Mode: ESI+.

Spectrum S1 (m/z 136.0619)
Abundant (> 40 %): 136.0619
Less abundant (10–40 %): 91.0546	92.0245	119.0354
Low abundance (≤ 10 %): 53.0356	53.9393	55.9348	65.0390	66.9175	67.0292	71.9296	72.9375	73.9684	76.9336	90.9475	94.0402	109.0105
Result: Composition C5H6N5+; not identified further. Eluted at 217 s.

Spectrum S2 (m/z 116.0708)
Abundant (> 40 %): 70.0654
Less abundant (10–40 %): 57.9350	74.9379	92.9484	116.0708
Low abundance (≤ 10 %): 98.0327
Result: [M+H]+ of C5H9NO2; probably Proline, O=C(O)C1CCCN1 or a near isomer. Likely class: Carboxylic acids and derivatives. Confidence 0.84. Eluted at 218 s.
Assigned peaks: 70.0654 = C4H8N+ loss of CH2O2; 116.0708 = precursor
Chance of each structure for C5H9NO2 [M+H]+: Proline, O=C(O)C1CCCN1, p=0.47; none of these, p=0.53

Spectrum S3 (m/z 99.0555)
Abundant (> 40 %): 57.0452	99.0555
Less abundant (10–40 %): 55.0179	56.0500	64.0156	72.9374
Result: Best ion formula, uncertain: C4H7N2O+. Confidence 0.88. Eluted at 219 s.
Assigned peaks: 55.0179 = C3H3O+ loss of CH4N2; 56.0500 = C3H6N+ loss of HNCO; 57.0452 = C2H5N2+ loss of C2H2O; 99.0555 = precursor

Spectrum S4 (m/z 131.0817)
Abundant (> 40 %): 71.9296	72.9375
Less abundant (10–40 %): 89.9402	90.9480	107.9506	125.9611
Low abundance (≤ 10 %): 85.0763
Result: Reads as inorganic or metal-containing ion. Confidence 0.80. Eluted at 219 s.

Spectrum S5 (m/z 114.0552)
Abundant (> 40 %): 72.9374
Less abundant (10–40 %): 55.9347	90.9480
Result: Best ion formula, uncertain: C5H8NO2+. Much of the strong signal is not assigned to this ion. Eluted at 220 s.

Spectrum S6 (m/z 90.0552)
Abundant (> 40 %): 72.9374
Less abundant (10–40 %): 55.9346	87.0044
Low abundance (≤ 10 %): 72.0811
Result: Best ion formula, uncertain: C3H8NO2+. Much of the strong signal is not assigned to this ion. Eluted at 221 s.

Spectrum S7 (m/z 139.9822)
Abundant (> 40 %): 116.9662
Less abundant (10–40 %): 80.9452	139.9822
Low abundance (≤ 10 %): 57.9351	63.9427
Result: Reads as inorganic or metal-containing ion. Confidence 0.65. Eluted at 221 s.

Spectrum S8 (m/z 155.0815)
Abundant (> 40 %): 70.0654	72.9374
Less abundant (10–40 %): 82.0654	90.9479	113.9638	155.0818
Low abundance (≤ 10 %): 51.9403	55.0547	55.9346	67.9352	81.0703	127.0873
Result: Best ion formula, uncertain: C7H11N2O2+. Much of the strong signal is not assigned to this ion. Eluted at 222 s.

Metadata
Acquired on: Orbitrap Fusion Lumos
Preparation in this study: Orbitrap Fusion Lumos LC-MS/MS of authentic standards for comparison with mushroom extract.
Study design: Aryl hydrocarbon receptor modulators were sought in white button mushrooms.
Sample metadata: material: benzothiazole; run type: standard
Title: Isolation and Identification of Aryl Hydrocarbon Receptor Modulators in White Button Mushrooms (Agaricus bisporus)
